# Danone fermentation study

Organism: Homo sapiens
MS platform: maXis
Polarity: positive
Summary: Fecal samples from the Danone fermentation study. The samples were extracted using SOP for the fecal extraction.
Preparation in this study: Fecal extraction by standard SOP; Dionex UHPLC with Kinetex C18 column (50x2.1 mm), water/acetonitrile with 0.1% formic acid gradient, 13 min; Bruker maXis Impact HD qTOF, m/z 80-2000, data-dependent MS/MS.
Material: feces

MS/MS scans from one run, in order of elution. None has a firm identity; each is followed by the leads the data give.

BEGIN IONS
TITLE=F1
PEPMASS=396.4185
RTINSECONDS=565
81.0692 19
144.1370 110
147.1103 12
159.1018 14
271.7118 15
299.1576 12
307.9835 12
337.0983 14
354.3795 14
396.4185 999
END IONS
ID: Ion formula probably C26H54NO+. This scan alone may not settle the call.

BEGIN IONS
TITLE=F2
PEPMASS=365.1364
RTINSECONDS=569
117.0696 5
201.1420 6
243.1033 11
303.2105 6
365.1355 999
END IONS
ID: Ion formula probably C20H22NaO5+. This scan alone may not settle the call.

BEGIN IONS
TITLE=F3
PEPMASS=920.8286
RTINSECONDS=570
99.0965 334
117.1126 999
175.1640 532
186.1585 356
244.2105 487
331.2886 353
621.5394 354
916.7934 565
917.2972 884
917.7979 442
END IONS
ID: By mass alone: 117.1126 C4H13N4+.

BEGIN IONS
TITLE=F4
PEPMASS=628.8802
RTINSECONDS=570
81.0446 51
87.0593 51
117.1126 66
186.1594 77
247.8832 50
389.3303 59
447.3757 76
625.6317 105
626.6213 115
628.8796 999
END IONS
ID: By mass alone: 117.1126 C4H13N4+, 81.0446 C4H5N2+.

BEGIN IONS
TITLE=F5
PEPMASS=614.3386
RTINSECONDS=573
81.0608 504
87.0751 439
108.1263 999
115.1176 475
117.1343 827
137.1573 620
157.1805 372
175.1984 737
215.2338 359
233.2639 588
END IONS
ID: No annotation.

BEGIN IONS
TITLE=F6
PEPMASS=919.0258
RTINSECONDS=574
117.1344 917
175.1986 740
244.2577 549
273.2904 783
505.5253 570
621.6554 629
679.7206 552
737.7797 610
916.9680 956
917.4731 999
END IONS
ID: Unknown.

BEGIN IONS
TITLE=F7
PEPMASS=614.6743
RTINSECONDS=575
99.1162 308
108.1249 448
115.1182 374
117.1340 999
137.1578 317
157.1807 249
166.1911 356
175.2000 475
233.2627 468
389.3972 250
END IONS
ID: By mass alone: 99.1162 C7H15+.

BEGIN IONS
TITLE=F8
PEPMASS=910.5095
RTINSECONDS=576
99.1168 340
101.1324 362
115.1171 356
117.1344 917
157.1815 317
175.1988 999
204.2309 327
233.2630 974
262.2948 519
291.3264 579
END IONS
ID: By mass alone: 101.1324 C7H17+, 99.1168 C7H15+.

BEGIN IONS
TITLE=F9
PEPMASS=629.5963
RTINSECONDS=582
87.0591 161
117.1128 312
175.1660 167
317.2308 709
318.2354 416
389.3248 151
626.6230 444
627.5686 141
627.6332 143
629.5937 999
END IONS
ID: By mass alone: 117.1128 C4H13N4+.

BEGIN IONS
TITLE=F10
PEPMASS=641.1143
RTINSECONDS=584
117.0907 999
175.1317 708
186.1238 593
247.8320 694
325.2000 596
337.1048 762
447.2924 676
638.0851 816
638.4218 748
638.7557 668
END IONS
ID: Ion formula probably C30H25O16+. This scan alone may not settle the call. Some main peaks are unassigned, so the spectrum may be mixed.

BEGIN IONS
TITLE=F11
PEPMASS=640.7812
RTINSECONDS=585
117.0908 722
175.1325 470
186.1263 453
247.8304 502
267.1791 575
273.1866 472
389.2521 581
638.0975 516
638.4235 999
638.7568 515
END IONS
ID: No confident match or formula.

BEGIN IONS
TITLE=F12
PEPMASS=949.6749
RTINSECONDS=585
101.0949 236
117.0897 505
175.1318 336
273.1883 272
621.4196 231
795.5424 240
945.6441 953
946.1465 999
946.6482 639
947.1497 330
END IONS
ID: Unassigned.

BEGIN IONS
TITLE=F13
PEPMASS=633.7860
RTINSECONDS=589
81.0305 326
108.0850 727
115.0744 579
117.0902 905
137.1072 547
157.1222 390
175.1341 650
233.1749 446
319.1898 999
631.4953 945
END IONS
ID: By mass alone: 137.1072 C8H13N2+.

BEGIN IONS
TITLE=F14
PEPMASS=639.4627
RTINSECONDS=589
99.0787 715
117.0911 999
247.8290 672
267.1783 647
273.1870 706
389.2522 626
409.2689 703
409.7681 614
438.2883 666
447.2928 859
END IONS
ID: By mass alone: 117.0911 C6H13O2+.

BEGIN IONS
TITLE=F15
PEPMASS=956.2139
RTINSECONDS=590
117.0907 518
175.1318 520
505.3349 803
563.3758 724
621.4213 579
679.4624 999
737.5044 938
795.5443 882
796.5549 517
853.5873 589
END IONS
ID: Unknown.
